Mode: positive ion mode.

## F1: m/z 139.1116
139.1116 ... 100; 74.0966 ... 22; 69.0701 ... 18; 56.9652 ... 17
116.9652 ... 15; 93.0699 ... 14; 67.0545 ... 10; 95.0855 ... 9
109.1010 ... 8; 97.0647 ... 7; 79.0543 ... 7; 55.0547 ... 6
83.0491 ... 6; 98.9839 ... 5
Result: The ion is C9H15O+. Retention time: 3.1 min.
Annotated peaks: 55.0547 C4H7+ loss of C5H8O; 67.0545 C5H7+ loss of C4H8O; 69.0701 C5H9+ loss of C4H6O; 79.0543 C6H7+ loss of C3H8O; 83.0491 C5H7O+ loss of C4H8; 93.0699 C7H9+ loss of C2H6O; 95.0855 C7H11+ loss of C2H4O; 97.0647 C6H9O+ loss of C3H6; 109.1010 C8H13+ loss of CH2O; 139.1116 C9H15O+ (precursor)
Candidates, with the chance of each: Trans,cis-2,6-Nonadienal, CCC=CCCC=CC=O as [M+H]+ 0.06; 4-Hydroxynonenal, CCCCCC(O)C=CC=O as [M+H-H2O]+ 0.05; 2-prop-2-enylcyclohexan-1-one, C=CCC1CCCCC1=O as [M+H]+ 0.03; none of these 0.86

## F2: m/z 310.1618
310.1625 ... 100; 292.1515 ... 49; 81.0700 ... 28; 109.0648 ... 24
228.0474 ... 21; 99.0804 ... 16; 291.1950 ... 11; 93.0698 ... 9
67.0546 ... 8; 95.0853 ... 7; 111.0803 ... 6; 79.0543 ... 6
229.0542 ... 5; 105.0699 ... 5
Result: C14H25NNaO5+; most likely C14H25NO5 as [M+Na]+. No structure assigned. This ion alone may not settle the call. Retention time: 3.1 min.
Annotated peaks: 67.0546 C5H7+; 79.0543 C6H7+; 81.0700 C6H9+; 93.0698 C7H9+; 95.0853 C7H11+; 99.0804 C6H11O+; 105.0699 C8H9+; 109.0648 C7H9O+; 111.0803 C7H11O+ loss of C7H14NNaO4; 292.1515 C14H23NNaO4+ loss of H2O; 310.1625 C14H25NNaO5+ (precursor)

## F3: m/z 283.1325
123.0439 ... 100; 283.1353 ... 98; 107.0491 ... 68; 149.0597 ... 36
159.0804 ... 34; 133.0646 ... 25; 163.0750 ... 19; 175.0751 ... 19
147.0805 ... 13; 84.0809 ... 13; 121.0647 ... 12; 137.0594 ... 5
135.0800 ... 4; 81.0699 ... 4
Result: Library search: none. Formula: undetermined. Small ions: 123.0439 C7H7O2+, 121.0647 C8H9O+, 107.0491 C7H7O+, 84.0809 C5H10N+. Retention time: 3.1 min.

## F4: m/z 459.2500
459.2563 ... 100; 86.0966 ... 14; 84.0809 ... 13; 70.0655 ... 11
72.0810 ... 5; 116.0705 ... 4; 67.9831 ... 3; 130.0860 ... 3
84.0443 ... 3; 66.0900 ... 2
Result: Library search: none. Ranked ion formulas (unconfirmed): C25H35N2O6+ (85% of fragment height). Small ions: 130.0860 C6H12NO2+, 116.0705 C5H10NO2+, 86.0966 C5H12N+, 84.0809 C5H10N+, 84.0443 C4H6NO+, 72.0810 C4H10N+, 70.0655 C4H8N+. Retention time: 3.1 min.

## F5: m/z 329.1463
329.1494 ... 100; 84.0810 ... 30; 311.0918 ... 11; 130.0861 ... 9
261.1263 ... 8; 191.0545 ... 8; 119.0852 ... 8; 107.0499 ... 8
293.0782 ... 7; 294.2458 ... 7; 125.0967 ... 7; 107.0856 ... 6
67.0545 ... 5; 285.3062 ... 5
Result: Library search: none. Formula: undetermined. Small ions: 130.0861 C6H12NO2+, 125.0967 C8H13O+, 119.0852 C9H11+, 107.0856 C8H11+, 84.0810 C5H10N+, 67.0545 C5H7+. Retention time: 3.1 min.

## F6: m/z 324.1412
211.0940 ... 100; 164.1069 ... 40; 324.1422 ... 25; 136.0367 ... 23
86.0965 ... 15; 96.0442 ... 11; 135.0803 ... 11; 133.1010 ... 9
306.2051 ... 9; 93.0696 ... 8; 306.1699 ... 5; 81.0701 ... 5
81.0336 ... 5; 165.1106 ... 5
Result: Ion formula probably C14H23NNaO6+. Retention time: 3.1 min.
Annotated peaks: 81.0336 C5H5O+; 81.0701 C6H9+; 86.0965 C5H12N+; 93.0696 C7H9+; 96.0442 C5H6NO+; 133.1010 C10H13+ loss of C4H10NNaO6; 135.0803 C9H11O+ loss of C5H12NNaO5; 136.0367 C5H7NNaO2+ loss of C9H16O4; 164.1069 C10H14NO+ loss of C4H9NaO5; 211.0940 C9H16NaO4+ loss of C5H7NO2; 324.1422 C14H23NNaO6+ (precursor)

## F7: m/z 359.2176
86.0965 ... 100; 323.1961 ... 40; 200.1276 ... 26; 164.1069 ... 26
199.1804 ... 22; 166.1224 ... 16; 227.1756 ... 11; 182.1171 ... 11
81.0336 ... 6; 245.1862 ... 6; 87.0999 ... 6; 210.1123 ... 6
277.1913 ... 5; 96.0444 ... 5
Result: Ion formula probably C17H31N2O6+. This ion alone may not settle the call. Retention time: 3.1 min.
Annotated peaks: 81.0336 C5H5O+; 86.0965 C5H12N+; 96.0444 C5H6NO+; 164.1069 C10H14NO+ loss of C7H17NO5; 166.1224 C10H16NO+ loss of C7H15NO5; 182.1171 C10H16NO2+ loss of C7H15NO4; 199.1804 C11H23N2O+ loss of C6H8O5; 200.1276 C10H18NO3+ loss of C7H13NO3; 210.1123 C11H16NO3+ loss of C6H15NO3; 227.1756 C12H23N2O2+ loss of C5H8O4; 245.1862 C12H25N2O3+ loss of C5H6O3; 277.1913 C16H25N2O2+ loss of CH6O4; 323.1961 C17H27N2O4+ loss of 2 H2O

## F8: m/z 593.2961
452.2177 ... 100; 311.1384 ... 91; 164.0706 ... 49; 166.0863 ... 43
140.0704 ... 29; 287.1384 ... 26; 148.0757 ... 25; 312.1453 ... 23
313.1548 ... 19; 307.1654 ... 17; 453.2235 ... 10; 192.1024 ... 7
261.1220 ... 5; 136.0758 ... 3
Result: C32H41N4O7+; most likely C32H40N4O7 as [M+H]+. No structure assigned. Class: Tetrapyrroles and derivatives. Retention time: 3.1 min.
Annotated peaks: 140.0704 C7H10NO2+; 148.0757 C9H10NO+; 164.0706 C9H10NO2+; 166.0863 C9H12NO2+; 192.1024 C11H14NO2+; 261.1220 C14H17N2O3+; 287.1384 C16H19N2O3+; 307.1654 C16H23N2O4+; 311.1384 C18H19N2O3+; 312.1453 C15H22NO6+; 313.1548 C18H21N2O3+; 452.2177 C25H30N3O5+ loss of C7H11NO2

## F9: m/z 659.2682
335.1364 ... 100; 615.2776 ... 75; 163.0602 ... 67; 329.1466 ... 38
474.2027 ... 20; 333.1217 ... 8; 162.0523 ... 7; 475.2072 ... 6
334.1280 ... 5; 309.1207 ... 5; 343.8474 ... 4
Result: Ion formula probably C33H40N4NaO9+. Class: Tetrapyrroles and derivatives. Retention time: 3.2 min.
Annotated peaks: 162.0523 C7H9NNaO2+; 163.0602 C6H11O5+; 309.1207 C16H18N2NaO3+; 334.1280 C17H20NO6+; 335.1364 C18H20N2NaO3+; 615.2776 C32H40N4NaO7+ loss of CO2

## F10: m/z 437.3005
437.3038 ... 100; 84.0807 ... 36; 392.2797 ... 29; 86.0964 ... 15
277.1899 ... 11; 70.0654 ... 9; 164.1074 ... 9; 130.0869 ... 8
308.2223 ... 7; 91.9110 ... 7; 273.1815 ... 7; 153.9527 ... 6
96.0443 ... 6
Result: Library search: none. Ranked ion formulas (unconfirmed): C24H41N2O5+ (87% of fragment height). The first would be C24H40N2O5 as [M+H]+. If C24H41N2O5+: fragment formulas: 392.2797 C23H38NO4+, 308.2223 C18H30NO3+, 277.1899 C16H25N2O2+, 273.1815 C13H25N2O4+, 164.1074 C10H14NO+, 130.0869 C6H12NO2+, 96.0443 C5H6NO+, 86.0964 C5H12N+, 84.0807 C5H10N+, 70.0654 C4H8N+. Neutral losses: CH3NO to 392.2797. Retention time: 3.2 min.

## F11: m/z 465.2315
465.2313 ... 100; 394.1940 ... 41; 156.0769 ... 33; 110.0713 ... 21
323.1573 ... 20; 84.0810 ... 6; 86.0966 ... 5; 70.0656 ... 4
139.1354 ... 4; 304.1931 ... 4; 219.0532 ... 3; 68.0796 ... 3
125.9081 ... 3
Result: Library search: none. Ranked ion formulas (unconfirmed): C26H33N4O2S+ (86% of fragment height). Small ions: 110.0713 C5H8N3+, 86.0966 C5H12N+, 84.0810 C5H10N+, 70.0656 C4H8N+. Retention time: 3.2 min.

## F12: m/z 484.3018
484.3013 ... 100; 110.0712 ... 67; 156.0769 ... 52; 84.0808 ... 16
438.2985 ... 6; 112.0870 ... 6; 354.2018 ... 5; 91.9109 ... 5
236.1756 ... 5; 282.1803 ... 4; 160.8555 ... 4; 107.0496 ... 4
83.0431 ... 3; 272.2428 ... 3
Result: Ion formula probably C24H42N3O7+. Retention time: 3.2 min.
Annotated peaks: 84.0808 C5H10N+; 107.0496 C7H7O+; 110.0712 C5H8N3+; 112.0870 C5H10N3+; 156.0769 C6H10N3O2+; 236.1756 C13H22N3O+; 282.1803 C14H24N3O3+; 354.2018 C17H28N3O5+ loss of C7H14O2; 484.3013 C24H42N3O7+ (precursor)

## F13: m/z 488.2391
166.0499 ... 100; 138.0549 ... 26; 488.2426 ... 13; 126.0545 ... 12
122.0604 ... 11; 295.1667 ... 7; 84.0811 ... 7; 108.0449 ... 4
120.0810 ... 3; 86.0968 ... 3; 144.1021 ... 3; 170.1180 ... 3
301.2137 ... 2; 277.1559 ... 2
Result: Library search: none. Formula: undetermined. Small ions: 138.0549 C7H8NO2+, 122.0604 C7H8NO+, 84.0811 C5H10N+. Retention time: 3.2 min.

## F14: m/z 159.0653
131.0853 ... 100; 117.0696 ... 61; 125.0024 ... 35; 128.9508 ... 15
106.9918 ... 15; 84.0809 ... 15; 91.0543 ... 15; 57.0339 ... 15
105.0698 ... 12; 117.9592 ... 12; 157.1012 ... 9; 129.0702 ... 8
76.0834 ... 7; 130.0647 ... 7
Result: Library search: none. Formula: undetermined. Small ions: 105.0698 C8H9+, 91.0543 C7H7+, 57.0339 C3H5O+. Retention time: 3.2 min.

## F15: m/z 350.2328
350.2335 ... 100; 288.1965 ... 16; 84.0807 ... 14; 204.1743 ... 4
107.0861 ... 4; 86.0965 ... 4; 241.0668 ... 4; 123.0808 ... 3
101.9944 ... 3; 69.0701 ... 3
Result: Ion formula probably C20H32NO4+. This scan alone may not settle the call. Retention time: 3.2 min.
Annotated peaks: 69.0701 C5H9+; 84.0807 C5H10N+; 86.0965 C5H12N+; 107.0861 C8H11+; 123.0808 C8H11O+; 204.1743 C14H22N+ loss of C6H10O4; 288.1965 C18H26NO2+ loss of C2H6O2; 350.2335 C20H32NO4+ (precursor)
Candidates for C20H31NO4 [M+H]+, with the chance of each: CCCOCc1cc(C(=O)CC)ccc1OCC(O)CN1CCCC1 0.14; CC(=O)OC1C2CC(C)CC34C2CCCN3CCCC4C1OC(C)=O 0.03; none of these 0.83

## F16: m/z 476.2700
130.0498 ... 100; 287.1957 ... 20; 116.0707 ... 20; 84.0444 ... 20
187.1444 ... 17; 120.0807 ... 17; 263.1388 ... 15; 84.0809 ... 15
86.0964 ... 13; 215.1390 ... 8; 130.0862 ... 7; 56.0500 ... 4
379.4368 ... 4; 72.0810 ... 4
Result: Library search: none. Formula: undetermined. Small ions: 130.0862 C6H12NO2+, 130.0498 C5H8NO3+, 120.0807 C8H10N+, 116.0707 C5H10NO2+, 86.0964 C5H12N+, 84.0809 C5H10N+, 84.0444 C4H6NO+. Retention time: 3.2 min.

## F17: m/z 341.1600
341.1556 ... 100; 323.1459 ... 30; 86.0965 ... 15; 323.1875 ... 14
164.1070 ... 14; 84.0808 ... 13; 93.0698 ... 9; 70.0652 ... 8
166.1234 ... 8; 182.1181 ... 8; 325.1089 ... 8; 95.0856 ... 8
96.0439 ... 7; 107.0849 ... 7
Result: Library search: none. Formula: undetermined. Small ions: 164.1070 C10H14NO+, 107.0849 C8H11+, 95.0856 C7H11+, 93.0698 C7H9+, 86.0965 C5H12N+, 84.0808 C5H10N+, 70.0652 C4H8N+. Retention time: 3.2 min.

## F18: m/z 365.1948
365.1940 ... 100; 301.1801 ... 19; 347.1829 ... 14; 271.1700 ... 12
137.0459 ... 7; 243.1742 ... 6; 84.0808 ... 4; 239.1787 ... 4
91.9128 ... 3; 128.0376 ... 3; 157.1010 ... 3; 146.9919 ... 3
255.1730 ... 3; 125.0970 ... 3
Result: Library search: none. Formula: undetermined. Neutral losses: CH2O2 + H2O to 301.1801. Small ions: 157.1010 C12H13+, 84.0808 C5H10N+. Retention time: 3.2 min.

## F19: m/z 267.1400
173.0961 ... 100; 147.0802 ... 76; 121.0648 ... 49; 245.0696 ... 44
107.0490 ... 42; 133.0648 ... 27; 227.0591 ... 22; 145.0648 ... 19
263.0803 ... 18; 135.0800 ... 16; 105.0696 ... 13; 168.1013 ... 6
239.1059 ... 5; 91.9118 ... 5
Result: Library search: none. Ranked ion formulas (unconfirmed): C15H23O2S+ (64% of fragment height). Small ions: 121.0648 C8H9O+, 107.0490 C7H7O+, 105.0696 C8H9+. Retention time: 3.2 min.

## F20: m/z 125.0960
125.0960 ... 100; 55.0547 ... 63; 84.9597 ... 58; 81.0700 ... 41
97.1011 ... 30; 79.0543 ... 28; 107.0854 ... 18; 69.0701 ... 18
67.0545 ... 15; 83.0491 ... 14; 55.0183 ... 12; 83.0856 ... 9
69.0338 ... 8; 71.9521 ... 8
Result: C8H13O+; most likely C8H12O as [M+H]+. No structure assigned. Retention time: 3.2 min.
Annotated peaks: 55.0183 C3H3O+ loss of C5H10; 55.0547 C4H7+ loss of C4H6O; 67.0545 C5H7+ loss of C3H6O; 69.0338 C4H5O+ loss of C4H8; 69.0701 C5H9+ loss of C3H4O; 79.0543 C6H7+ loss of C2H6O; 81.0700 C6H9+ loss of C2H4O; 83.0491 C5H7O+ loss of C3H6; 83.0856 C6H11+ loss of C2H2O; 97.1011 C7H13+ loss of CO; 107.0854 C8H11+ loss of H2O; 125.0960 C8H13O+ (precursor)

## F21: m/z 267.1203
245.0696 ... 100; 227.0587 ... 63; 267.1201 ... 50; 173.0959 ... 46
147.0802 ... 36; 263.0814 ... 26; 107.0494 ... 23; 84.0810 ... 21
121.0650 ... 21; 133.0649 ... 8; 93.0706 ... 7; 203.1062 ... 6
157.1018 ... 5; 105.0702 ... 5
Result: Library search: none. Formula: undetermined. Small ions: 157.1018 C12H13+, 105.0702 C8H9+, 84.0810 C5H10N+. Retention time: 3.2 min.

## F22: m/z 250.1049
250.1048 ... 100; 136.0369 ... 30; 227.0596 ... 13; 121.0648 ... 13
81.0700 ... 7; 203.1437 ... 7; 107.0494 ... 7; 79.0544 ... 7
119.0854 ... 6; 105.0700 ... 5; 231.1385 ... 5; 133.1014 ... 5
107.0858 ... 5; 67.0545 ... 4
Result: Ion formula probably C11H17NNaO4+. This scan alone may not settle the call. Retention time: 3.3 min.
Annotated peaks: 67.0545 C5H7+ loss of C6H10NNaO4; 79.0544 C6H7+ loss of C5H10NNaO4; 81.0700 C6H9+ loss of C5H8NNaO4; 105.0700 C8H9+ loss of C3H8NNaO4; 107.0494 C7H7O+ loss of C4H10NNaO3; 107.0858 C8H11+ loss of C3H6NNaO4; 119.0854 C9H11+ loss of C2H6NNaO4; 121.0648 C8H9O+ loss of C3H8NNaO3; 133.1014 C10H13+ loss of CH4NNaO4; 136.0369 C5H7NNaO2+ loss of C6H10O2; 250.1048 C11H17NNaO4+ (precursor)

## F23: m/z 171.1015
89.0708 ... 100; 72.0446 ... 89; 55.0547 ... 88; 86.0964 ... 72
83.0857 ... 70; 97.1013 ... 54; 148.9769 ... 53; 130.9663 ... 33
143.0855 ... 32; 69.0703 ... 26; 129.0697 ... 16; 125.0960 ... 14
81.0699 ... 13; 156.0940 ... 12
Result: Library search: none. Formula: undetermined. Neutral losses: CH2O2 to 125.0960, C2H2O3 to 97.1013. Small ions: 125.0960 C8H13O+, 97.1013 C7H13+, 83.0857 C6H11+, 81.0699 C6H9+, 69.0703 C5H9+, 55.0547 C4H7+. Retention time: 3.3 min.

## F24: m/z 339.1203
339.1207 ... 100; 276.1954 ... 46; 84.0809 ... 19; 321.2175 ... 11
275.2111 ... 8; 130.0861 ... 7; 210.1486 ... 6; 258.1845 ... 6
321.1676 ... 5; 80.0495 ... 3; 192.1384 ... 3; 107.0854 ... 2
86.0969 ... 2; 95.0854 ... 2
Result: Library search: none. Formula: undetermined. Small ions: 130.0861 C6H12NO2+, 107.0854 C8H11+, 84.0809 C5H10N+, 80.0495 C5H6N+. Retention time: 3.3 min.

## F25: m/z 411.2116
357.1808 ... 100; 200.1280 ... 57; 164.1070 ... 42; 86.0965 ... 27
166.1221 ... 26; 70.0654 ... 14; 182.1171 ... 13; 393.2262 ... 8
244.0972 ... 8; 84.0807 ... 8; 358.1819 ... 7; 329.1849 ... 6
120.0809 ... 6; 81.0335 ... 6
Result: C20H31N2O7+; most likely C20H30N2O7 as [M+H]+. No structure assigned. Class: Carboxylic acids and derivatives. This scan alone may not settle the call. Retention time: 3.3 min.
Annotated peaks: 70.0654 C4H8N+; 81.0335 C5H5O+; 84.0807 C5H10N+; 86.0965 C5H12N+; 120.0809 C8H10N+; 164.1070 C10H14NO+; 166.1221 C10H16NO+; 182.1171 C10H16NO2+; 200.1280 C10H18NO3+; 329.1849 C19H25N2O3+ loss of CH6O4; 357.1808 C20H25N2O4+ loss of 3 H2O

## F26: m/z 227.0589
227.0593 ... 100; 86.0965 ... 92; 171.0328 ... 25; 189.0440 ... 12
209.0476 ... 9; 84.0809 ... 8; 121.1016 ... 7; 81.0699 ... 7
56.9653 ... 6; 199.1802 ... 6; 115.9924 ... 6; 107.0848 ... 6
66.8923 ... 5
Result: Likely metal adduct ion. This scan alone may not settle the call. Retention time: 3.3 min.

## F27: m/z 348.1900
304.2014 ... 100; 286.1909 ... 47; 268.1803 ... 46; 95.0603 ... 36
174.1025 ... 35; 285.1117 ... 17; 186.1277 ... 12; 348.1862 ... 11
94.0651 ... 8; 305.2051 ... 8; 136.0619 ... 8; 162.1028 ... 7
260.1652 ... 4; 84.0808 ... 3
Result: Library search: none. Ranked ion formulas (unconfirmed): C18H26N3O4+ (92% of fragment height). Neutral losses: CO2 to 304.2014. Small ions: 174.1025 C10H12N3+, 95.0603 C5H7N2+, 94.0651 C6H8N+. Retention time: 3.3 min.

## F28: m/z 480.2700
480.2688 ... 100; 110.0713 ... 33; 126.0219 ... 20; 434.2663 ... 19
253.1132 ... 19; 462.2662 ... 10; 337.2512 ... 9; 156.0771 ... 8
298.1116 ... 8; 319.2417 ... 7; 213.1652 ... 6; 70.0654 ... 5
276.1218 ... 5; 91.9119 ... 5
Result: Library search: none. Formula: undetermined. Neutral losses: CH2O2 to 434.2663. Small ions: 110.0713 C5H8N3+, 70.0654 C4H8N+. Retention time: 3.3 min.

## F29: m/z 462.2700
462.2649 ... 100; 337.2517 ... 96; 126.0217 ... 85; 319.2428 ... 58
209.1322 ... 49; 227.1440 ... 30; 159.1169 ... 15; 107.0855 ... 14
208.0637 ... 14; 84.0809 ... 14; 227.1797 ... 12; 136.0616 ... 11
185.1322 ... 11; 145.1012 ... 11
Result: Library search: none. Formula: undetermined. Small ions: 159.1169 C12H15+, 145.1012 C11H13+, 136.0616 C5H6N5+, 107.0855 C8H11+, 84.0809 C5H10N+. Retention time: 3.3 min.

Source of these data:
Sample origin: Mus musculus
MS platform: Q Exactive
Study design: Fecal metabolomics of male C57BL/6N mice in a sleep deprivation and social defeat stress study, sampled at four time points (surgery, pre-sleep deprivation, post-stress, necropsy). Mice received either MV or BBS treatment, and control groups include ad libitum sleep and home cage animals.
Treatment: BBS (control)
Material: stool
Extract: methanol-water (1:1)
Time: post stress
Method: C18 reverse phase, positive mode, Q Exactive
Latitude and longitude as deposited: 42.06 N, 87.67 W
Strain: C57BL/6N
Sleep: sleep deprivation
Dataset: ONR Primary - Stool
